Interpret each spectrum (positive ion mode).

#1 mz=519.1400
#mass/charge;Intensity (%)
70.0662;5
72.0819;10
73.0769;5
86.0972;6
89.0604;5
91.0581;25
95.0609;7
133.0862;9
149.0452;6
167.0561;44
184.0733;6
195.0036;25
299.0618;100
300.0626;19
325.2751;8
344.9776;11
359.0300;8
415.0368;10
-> Reads as siloxane background ion. Elutes at 121 s.

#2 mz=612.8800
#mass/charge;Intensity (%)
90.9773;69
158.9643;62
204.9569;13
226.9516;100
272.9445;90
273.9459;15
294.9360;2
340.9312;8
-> Reads as inorganic or metal-containing ion. Elutes at 148 s.

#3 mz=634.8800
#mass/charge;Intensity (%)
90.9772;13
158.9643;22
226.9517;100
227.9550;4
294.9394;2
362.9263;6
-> Reads as inorganic or metal-containing ion. Elutes at 148 s.

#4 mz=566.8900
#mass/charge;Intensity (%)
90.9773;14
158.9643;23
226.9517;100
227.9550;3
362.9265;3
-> Reads as inorganic or metal-containing ion. Elutes at 149 s.

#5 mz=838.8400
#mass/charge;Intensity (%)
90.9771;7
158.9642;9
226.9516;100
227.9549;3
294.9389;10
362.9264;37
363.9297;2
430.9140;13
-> Likely salt cluster ion: C12H8O20F6Na11+. Elutes at 149 s.

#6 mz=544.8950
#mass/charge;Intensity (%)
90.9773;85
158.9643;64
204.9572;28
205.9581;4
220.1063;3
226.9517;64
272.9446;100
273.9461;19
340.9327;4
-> Reads as inorganic or metal-containing ion. Elutes at 150 s.

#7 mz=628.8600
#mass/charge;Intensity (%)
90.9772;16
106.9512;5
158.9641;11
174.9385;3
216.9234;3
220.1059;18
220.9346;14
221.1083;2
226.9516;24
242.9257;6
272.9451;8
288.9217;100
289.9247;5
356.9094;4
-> Reads as inorganic or metal-containing ion. Elutes at 150 s.

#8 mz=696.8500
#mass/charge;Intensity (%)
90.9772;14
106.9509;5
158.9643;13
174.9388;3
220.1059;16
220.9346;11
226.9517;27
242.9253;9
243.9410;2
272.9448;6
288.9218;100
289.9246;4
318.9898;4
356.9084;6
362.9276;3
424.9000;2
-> Reads as inorganic or metal-containing ion. Elutes at 150 s.

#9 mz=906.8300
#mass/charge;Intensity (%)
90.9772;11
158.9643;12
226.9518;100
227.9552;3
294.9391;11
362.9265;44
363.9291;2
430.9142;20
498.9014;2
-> Likely salt cluster ion: C13H13O26Na14+. Elutes at 151 s.

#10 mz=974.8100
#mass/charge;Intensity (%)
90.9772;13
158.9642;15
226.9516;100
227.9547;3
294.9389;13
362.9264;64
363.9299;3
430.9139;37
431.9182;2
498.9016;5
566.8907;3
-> Likely salt cluster ion: C14H10O24F6Na13+. Elutes at 151 s.

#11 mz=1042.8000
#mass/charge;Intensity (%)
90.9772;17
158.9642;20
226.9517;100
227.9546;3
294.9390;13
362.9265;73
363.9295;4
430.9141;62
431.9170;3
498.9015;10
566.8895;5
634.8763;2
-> Likely salt cluster ion: C15H13O28F3Na15+. Elutes at 151 s.

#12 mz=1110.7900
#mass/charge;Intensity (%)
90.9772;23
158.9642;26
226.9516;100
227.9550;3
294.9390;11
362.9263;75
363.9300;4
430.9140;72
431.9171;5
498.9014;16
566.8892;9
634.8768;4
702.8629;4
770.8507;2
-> Likely salt cluster ion: C16H12O28F6Na15+. Elutes at 151 s.

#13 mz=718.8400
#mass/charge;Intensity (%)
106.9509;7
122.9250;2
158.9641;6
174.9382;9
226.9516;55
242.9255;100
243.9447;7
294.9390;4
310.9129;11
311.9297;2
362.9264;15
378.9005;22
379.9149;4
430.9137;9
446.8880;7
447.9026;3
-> Likely salt cluster ion: C10H10O20Na10K+. Elutes at 151 s.

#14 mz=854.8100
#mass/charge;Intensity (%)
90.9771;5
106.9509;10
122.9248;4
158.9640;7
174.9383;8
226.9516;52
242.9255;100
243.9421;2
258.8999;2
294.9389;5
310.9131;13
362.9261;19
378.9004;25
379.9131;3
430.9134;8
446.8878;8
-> Likely salt cluster ion: C12H12O24Na12K+. Elutes at 152 s.

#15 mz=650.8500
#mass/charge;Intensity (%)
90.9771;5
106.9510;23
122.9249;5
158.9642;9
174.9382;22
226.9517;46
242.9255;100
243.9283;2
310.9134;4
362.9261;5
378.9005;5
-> Reads as inorganic or metal-containing ion. Elutes at 153 s.

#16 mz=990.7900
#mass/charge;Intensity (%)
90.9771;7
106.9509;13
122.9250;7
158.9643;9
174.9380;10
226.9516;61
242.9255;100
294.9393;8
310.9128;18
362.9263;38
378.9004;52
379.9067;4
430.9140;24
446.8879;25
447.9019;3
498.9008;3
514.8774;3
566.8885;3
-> Likely salt cluster ion: C14H14O28Na14K+. Elutes at 153 s.

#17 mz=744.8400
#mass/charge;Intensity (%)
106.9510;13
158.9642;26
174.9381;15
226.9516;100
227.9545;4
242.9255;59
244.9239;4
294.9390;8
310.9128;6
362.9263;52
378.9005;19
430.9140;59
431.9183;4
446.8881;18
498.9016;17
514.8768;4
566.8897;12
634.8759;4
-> Likely salt cluster ion: C8H12O22SNa11+. Elutes at 153 s.

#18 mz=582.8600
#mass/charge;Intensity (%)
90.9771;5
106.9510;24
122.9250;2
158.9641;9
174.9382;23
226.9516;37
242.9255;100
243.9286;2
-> Reads as inorganic or metal-containing ion. Elutes at 154 s.

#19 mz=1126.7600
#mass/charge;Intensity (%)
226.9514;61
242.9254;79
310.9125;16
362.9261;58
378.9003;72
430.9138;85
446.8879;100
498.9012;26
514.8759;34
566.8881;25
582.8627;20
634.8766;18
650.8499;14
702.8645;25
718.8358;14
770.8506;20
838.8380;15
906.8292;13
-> Likely salt cluster ion: C16O16F24Na8K+. A better scan would help confirm this. Elutes at 154 s.

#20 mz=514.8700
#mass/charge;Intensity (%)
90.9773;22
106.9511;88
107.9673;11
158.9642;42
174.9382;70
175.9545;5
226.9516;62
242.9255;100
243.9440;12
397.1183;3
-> Reads as inorganic or metal-containing ion. Elutes at 156 s.

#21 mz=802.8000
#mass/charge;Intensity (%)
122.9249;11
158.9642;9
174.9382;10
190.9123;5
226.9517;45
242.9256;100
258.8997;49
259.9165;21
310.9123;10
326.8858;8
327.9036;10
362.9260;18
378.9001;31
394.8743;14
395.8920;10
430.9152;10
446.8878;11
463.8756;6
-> Likely salt cluster ion: C11H7O18F6Na8K2+. Elutes at 157 s.

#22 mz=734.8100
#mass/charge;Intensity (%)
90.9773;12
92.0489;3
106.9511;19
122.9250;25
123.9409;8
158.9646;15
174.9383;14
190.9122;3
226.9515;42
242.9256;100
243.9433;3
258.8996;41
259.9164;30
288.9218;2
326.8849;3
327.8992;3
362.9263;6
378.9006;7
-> Likely salt cluster ion: C7H14O21P2Na7K2+. Elutes at 157 s.

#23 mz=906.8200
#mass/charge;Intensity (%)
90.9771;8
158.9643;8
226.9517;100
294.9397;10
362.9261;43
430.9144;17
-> Likely salt cluster ion: C13H13O26Na14+. Elutes at 158 s.

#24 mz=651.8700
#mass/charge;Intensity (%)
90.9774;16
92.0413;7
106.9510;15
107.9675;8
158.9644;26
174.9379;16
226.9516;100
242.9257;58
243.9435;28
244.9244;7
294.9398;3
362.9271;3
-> Reads as inorganic or metal-containing ion. Elutes at 160 s.

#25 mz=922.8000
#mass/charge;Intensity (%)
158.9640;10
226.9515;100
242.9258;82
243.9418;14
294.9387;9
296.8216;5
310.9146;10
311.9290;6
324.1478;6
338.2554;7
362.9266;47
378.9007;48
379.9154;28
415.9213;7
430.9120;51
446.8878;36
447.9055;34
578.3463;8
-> Likely salt cluster ion: C13H9O22F6Na11K+. Elutes at 160 s.

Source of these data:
Organism: Nostoc punctiforme
Instrument: Q Exactive
Preparation in this study: Colonies and surrounding agar extracted; analysed by UPLC-MS on a Q Exactive.
Study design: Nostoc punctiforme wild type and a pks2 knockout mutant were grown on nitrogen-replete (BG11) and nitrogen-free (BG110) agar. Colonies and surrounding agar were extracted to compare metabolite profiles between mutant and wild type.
Strain: ATCC 29133 (PCC 73102)
Extract: colony and surrounding agar
Genotype: pks2 knockout
Dataset: Nostoc punctiforme ATCC 29133
